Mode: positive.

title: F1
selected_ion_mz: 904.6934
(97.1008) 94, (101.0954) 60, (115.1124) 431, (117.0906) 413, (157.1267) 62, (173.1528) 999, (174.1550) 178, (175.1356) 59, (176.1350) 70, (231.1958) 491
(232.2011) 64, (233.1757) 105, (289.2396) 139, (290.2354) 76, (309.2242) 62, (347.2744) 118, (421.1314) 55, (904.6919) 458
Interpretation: Best ion formula, uncertain: C46H98NO15+. It comes off at 454 s.
Chance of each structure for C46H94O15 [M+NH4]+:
CCCCOCC(C)OCC(C)OCC(C)OCC(C)OCC(C)OCC(C)OCC(C)OCC(C)OCC(C)OCC(C)OCC(C)OCC(C)OCC(C)OCC(C)O: 0.43
CCCCOC(C)COC(C)COC(C)COC(C)COC(C)COC(C)COC(C)COC(C)COC(C)COC(C)COC(C)COC(C)COC(C)COC(C)CO: 0.09
something else: 0.48
Fragment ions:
m/z 904.6919 precursor
m/z 347.2744 C26H35+
m/z 289.2396 C19H31NO+•
m/z 231.1958 C13H27O3+
m/z 117.0906 C6H13O2+
m/z 115.1124 C7H15O+
m/z 101.0954 C6H13O+
m/z 97.1008 C7H13+

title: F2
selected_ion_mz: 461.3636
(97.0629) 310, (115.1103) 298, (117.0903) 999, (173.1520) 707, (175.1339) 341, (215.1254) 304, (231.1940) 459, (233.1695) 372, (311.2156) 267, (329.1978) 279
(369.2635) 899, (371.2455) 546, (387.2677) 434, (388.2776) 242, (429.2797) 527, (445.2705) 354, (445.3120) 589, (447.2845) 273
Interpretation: Best ion formula, uncertain: C29H49O4+. A better scan would help confirm this. Much of the strong signal is not assigned to this ion. It comes off at 458 s.

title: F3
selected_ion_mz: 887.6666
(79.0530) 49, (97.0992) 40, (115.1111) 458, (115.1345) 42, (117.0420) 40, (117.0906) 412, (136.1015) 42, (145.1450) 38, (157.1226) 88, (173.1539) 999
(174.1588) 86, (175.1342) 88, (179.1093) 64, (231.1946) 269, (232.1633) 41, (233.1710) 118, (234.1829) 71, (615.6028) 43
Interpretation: Best ion formula, uncertain: C46H95O15+. A better scan would help confirm this. It comes off at 459 s.
Chance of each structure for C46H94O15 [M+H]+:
CCCCOCC(C)OCC(C)OCC(C)OCC(C)OCC(C)OCC(C)OCC(C)OCC(C)OCC(C)OCC(C)OCC(C)OCC(C)OCC(C)OCC(C)O: 0.20
CCCCOC(C)COC(C)COC(C)COC(C)COC(C)COC(C)COC(C)COC(C)COC(C)COC(C)COC(C)COC(C)COC(C)COC(C)CO: 0.17
something else: 0.63
Fragment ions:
m/z 231.1946 C13H27O3+
m/z 157.1226 C9H17O2+
m/z 117.0906 C6H13O2+
m/z 115.1111 C7H15O+

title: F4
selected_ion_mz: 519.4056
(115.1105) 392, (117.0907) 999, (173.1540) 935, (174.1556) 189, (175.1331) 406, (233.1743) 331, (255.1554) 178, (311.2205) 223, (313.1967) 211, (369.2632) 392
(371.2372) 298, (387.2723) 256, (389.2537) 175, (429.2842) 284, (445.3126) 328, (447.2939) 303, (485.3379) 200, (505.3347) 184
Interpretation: Best ion formula, uncertain: C32H55O5+. A better scan would help confirm this. It comes off at 477 s.

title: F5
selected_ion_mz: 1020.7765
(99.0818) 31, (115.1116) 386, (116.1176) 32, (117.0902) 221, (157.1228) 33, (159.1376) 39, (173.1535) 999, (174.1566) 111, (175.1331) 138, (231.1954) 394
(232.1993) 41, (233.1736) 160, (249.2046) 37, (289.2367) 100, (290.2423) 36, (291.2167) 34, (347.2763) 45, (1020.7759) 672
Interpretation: Best ion formula, uncertain: C52H110NO17+. It comes off at 478 s.
Chance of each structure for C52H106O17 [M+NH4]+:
CCCCOCC(C)OCC(C)OCC(C)OCC(C)OCC(C)OCC(C)OCC(C)OCC(C)OCC(C)OCC(C)OCC(C)OCC(C)OCC(C)OCC(C)OCC(C)OCC(C)O: 0.48
something else: 0.52
Fragment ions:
m/z 1020.7759 precursor
m/z 289.2367 C16H33O4+
m/z 231.1954 C13H27O3+
m/z 117.0902 C6H13O2+
m/z 115.1116 C7H15O+

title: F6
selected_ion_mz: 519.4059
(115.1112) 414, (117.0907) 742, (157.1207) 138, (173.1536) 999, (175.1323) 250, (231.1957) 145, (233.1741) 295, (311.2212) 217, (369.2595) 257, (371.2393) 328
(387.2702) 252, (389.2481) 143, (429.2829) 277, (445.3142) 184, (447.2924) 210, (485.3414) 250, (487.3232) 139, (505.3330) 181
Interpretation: Best ion formula, uncertain: C32H55O5+. A better scan would help confirm this. It comes off at 480 s.
Fragment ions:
m/z 231.1957 C13H27O3+
m/z 117.0907 C6H13O2+
m/z 115.1112 C7H15O+

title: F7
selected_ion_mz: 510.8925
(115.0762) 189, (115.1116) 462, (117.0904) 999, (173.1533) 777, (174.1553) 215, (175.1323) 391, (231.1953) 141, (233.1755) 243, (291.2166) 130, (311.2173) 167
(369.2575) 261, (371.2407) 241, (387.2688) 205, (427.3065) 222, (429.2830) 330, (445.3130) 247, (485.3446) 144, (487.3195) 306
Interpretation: By mass alone: 115.0762 C6H11O2+. It comes off at 480 s.

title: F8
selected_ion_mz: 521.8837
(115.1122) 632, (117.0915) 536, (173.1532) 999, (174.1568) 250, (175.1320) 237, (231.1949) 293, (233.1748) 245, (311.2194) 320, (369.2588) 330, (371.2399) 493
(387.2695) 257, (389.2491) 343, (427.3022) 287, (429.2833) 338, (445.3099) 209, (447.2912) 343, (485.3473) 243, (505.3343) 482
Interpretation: By mass alone: 117.0915 C6H13O2+, 115.1122 C7H15O+. It comes off at 481 s.

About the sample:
Source: Homo sapiens
Instrument: maXis
Side: Left
Clinical group: transplant recipients, chronic illness
Treatment: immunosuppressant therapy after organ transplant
Time: lab visit
Material: axilla skin swab
Extract: methanol 100%
Method: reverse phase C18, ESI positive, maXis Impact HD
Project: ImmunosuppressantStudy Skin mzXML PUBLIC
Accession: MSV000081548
